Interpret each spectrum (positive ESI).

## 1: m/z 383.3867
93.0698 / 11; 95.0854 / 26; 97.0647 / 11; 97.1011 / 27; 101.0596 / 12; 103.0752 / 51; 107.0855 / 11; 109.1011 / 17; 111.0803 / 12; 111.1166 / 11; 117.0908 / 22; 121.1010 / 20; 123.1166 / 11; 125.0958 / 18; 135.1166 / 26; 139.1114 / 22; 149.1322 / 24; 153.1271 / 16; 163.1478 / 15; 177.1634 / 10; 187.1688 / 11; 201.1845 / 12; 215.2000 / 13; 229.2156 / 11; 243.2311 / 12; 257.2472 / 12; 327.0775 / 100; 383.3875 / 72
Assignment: Likely formula C25H50O2 ([M+H]+, ion C25H51O2+). Class: Fatty Acyls. RT = 59.3 min.
Assigned peaks: m/z 383.3875 precursor; m/z 257.2472 C16H33O2+; m/z 243.2311 C15H31O2+; m/z 229.2156 C14H29O2+; m/z 215.2000 C13H27O2+; m/z 201.1845 C12H25O2+; m/z 187.1688 C11H23O2+; m/z 177.1634 C13H21+; m/z 163.1478 C12H19+; m/z 153.1271 C10H17O+; m/z 149.1322 C11H17+; m/z 139.1114 C9H15O+; m/z 135.1166 C10H15+; m/z 125.0958 C8H13O+; m/z 123.1166 C9H15+; m/z 121.1010 C9H13+; m/z 117.0908 C6H13O2+; m/z 111.1166 C8H15+; m/z 111.0803 C7H11O+; m/z 109.1011 C8H13+; m/z 107.0855 C8H11+; m/z 103.0752 C5H11O2+; m/z 101.0596 C5H9O2+; m/z 97.1011 C7H13+; m/z 97.0647 C6H9O+; m/z 95.0854 C7H11+; m/z 93.0698 C7H9+
Chance of each structure for C25H50O2 [M+H]+: Methyl tetracosanoate, CCCCCCCCCCCCCCCCCCCCCCCC(=O)OC (38%); none of these (62%)

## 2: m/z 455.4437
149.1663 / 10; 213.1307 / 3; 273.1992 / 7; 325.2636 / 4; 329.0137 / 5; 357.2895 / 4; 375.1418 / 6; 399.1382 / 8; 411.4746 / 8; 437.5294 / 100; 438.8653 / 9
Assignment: Ion formula probably C29H59O3+. This scan alone may not settle the call. RT = 59.3 min

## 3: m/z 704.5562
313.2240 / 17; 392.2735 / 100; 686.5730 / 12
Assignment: Ion formula probably C39H79NO7P+. This scan alone may not settle the call. RT = 59.5 min

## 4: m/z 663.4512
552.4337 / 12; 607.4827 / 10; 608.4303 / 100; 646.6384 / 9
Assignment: Ion formula C42H64O4P+; adduct and structure open. This scan alone may not settle the call. RT = 59.5 min

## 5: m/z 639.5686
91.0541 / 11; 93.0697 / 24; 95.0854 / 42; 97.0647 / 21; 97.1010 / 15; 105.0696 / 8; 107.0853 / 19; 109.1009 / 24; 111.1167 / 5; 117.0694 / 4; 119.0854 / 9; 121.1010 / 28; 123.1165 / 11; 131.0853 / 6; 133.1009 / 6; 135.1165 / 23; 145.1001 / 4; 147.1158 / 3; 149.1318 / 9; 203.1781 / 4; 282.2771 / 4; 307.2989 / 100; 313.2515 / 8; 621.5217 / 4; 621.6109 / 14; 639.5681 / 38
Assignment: Ion formula probably C43H75O3+. RT = 59.5 min.
Assigned peaks: m/z 639.5681 precursor; m/z 313.2515 C22H33O+; m/z 307.2989 C21H39O+; m/z 203.1781 C15H23+; m/z 149.1318 C11H17+; m/z 135.1165 C10H15+; m/z 133.1009 C10H13+; m/z 131.0853 C10H11+; m/z 123.1165 C9H15+; m/z 121.1010 C9H13+; m/z 119.0854 C9H11+; m/z 111.1167 C8H15+; m/z 109.1009 C8H13+; m/z 107.0853 C8H11+; m/z 105.0696 C8H9+; m/z 97.1010 C7H13+; m/z 97.0647 C6H9O+; m/z 95.0854 C7H11+; m/z 93.0697 C7H9+; m/z 91.0541 C7H7+

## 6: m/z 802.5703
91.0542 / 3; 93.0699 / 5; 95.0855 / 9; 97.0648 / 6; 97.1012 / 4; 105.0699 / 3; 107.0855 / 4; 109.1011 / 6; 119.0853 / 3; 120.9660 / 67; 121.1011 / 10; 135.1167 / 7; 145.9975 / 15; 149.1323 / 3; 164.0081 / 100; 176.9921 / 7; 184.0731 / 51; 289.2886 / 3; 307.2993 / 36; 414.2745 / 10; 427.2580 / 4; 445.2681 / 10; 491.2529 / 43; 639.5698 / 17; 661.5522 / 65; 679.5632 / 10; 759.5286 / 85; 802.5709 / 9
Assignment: Ion formula probably C45H82NNaO7P+. Class: Glycerophospholipids. RT = 59.6 min.
Assigned peaks: m/z 802.5709 precursor; m/z 759.5286 C43H77NaO7P+ loss of C2H5N; m/z 491.2529 C25H41NaO6P+; m/z 445.2681 C21H43NaO6P+; m/z 427.2580 C21H41NaO5P+; m/z 307.2993 C21H39O+; m/z 176.9921 C3H7NaO5P+; m/z 164.0081 C2H8NNaO4P+; m/z 145.9975 C2H6NNaO3P+; m/z 135.1167 C10H15+; m/z 121.1011 C9H13+; m/z 109.1011 C8H13+; m/z 107.0855 C8H11+; m/z 97.1012 C7H13+; m/z 97.0648 C6H9O+; m/z 95.0855 C7H11+; m/z 93.0699 C7H9+

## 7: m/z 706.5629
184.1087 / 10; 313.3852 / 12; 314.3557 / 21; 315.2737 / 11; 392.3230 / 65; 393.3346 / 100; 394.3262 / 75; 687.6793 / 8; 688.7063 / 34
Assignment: Ion formula probably C39H79NO7P+. What was isolated is the M+2 isotope of that ion. RT = 59.6 min

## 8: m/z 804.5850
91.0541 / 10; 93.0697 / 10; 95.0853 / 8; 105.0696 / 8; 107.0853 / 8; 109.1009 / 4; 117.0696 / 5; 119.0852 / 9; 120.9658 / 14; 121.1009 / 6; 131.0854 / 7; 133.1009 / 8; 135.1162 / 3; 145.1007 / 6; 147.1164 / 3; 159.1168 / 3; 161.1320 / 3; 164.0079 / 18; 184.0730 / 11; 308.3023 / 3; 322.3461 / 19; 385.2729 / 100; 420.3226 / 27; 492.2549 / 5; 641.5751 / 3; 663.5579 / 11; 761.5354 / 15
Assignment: Ion formula probably C47H83NO7P+. Class: Glycerophospholipids. RT = 59.7 min.
Assigned peaks: m/z 761.5354 C44H76NO7P+•; m/z 663.5579 C44H73NO3+•; m/z 420.3226 C22H47NO4P+; m/z 385.2729 C25H37O3+; m/z 322.3461 C22H44N+; m/z 184.0730 C5H15NO4P+; m/z 145.1007 C11H13+; m/z 133.1009 C10H13+; m/z 131.0854 C10H11+; m/z 121.1009 C9H13+; m/z 119.0852 C9H11+; m/z 117.0696 C9H9+; m/z 107.0853 C8H11+; m/z 105.0696 C8H9+; m/z 95.0853 C7H11+; m/z 93.0697 C7H9+; m/z 91.0541 C7H7+

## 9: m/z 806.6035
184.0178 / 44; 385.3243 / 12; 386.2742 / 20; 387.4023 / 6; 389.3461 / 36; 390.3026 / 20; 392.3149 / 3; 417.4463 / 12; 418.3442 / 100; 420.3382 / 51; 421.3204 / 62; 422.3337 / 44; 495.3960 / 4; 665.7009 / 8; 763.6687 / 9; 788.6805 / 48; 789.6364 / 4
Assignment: Ion formula probably C47H85NO7P+. Class: Glycerophospholipids. RT = 59.8 min.
Assigned peaks: m/z 495.3960 C30H56O3P+; m/z 418.3442 C23H49NO3P+; m/z 417.4463 C30H57+

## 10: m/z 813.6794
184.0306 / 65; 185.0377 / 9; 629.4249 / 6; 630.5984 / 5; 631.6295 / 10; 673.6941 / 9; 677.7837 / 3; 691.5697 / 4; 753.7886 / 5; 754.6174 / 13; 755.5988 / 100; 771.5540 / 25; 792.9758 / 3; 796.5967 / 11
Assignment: Ion formula probably C47H94N2O6P+. This scan alone may not settle the call. RT = 59.8 min

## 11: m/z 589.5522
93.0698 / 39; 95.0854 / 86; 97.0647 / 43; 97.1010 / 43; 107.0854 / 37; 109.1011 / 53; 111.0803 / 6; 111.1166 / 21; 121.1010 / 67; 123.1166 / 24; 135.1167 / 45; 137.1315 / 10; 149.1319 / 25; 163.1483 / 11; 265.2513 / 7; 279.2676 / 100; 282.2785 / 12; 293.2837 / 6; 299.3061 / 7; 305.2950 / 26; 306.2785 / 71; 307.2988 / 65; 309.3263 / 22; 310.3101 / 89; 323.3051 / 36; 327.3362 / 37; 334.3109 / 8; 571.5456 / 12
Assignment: Ion formula probably C39H73O3+. RT = 59.8 min.
Assigned peaks: m/z 571.5456 C39H71O2+ loss of H2O; m/z 307.2988 C21H39O+; m/z 293.2837 C20H37O+; m/z 279.2676 C19H35O+; m/z 265.2513 C18H33O+; m/z 163.1483 C12H19+; m/z 149.1319 C11H17+; m/z 137.1315 C10H17+; m/z 135.1167 C10H15+; m/z 123.1166 C9H15+; m/z 121.1010 C9H13+; m/z 111.1166 C8H15+; m/z 111.0803 C7H11O+; m/z 109.1011 C8H13+; m/z 107.0854 C8H11+; m/z 97.1010 C7H13+; m/z 97.0647 C6H9O+; m/z 95.0854 C7H11+; m/z 93.0698 C7H9+

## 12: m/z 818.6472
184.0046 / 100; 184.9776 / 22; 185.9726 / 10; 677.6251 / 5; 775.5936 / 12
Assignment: Ion formula probably C47H89NNaO8+. Another ion of the same compound would help confirm this. RT = 59.8 min

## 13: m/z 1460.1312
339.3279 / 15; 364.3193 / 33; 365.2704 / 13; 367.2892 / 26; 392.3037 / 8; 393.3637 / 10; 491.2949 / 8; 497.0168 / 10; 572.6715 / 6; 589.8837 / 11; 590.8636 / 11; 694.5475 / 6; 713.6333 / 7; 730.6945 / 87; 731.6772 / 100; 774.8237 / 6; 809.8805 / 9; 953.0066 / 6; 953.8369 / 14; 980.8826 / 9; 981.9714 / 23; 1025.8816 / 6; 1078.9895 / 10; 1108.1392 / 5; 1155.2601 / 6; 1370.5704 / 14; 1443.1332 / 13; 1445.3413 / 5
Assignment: Ion formula probably C82H161N2O14P2+. Another ion of the same compound would help confirm this. Much of the strong signal is not assigned to this ion. RT = 59.8 min

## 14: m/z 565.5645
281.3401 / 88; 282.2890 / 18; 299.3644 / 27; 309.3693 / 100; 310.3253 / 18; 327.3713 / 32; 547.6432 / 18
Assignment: Ion formula C36H73N2O2+; adduct and structure open. This scan alone may not settle the call. Much of the strong signal is not assigned to this ion. RT = 59.9 min

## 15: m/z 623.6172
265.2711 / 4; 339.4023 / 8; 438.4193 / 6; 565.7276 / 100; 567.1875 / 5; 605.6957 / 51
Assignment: Likely inorganic or metal-containing ion. This scan alone may not settle the call. RT = 59.9 min

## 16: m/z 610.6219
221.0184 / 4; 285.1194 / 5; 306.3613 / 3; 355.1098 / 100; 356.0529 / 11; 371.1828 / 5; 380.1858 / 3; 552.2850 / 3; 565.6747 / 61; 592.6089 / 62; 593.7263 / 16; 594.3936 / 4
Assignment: Likely siloxane background ion. This scan alone may not settle the call. RT = 59.9 min

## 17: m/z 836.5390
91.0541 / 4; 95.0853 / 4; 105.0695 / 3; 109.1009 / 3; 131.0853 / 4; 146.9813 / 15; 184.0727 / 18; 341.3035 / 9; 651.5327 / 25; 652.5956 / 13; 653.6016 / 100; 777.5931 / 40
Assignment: Ion formula C46H79NO10P+; adduct and structure open. RT = 59.9 min

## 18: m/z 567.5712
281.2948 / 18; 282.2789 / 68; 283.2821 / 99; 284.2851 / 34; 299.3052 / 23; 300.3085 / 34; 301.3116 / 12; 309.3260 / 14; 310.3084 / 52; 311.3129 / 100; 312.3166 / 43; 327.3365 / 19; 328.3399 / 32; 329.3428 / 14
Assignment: Ion formula C36H73N2O2+; adduct and structure open. What was isolated is the M+2 isotope of that ion. RT = 60.0 min

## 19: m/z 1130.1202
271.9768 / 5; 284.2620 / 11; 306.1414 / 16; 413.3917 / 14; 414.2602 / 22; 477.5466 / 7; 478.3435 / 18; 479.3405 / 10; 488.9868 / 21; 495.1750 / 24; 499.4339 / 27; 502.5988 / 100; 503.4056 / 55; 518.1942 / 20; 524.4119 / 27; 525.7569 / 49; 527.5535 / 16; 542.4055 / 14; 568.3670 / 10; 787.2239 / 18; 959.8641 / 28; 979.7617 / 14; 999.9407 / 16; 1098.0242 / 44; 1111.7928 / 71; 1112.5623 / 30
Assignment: Ion formula probably C72H145N4O4+. Another ion of the same compound would help confirm this. Much of the strong signal is not assigned to this ion. RT = 60.0 min

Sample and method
Source: Mus musculus
Acquired on: LTQ Orbitrap Velos
Strain: C57BL/6J
Treatment: West Nile virus E218A mutant
Extract: MPLEx chloroform/methanol, lipid phase
Material: brain cortex
Method: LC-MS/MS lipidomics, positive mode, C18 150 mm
Time: 4 days
Dataset: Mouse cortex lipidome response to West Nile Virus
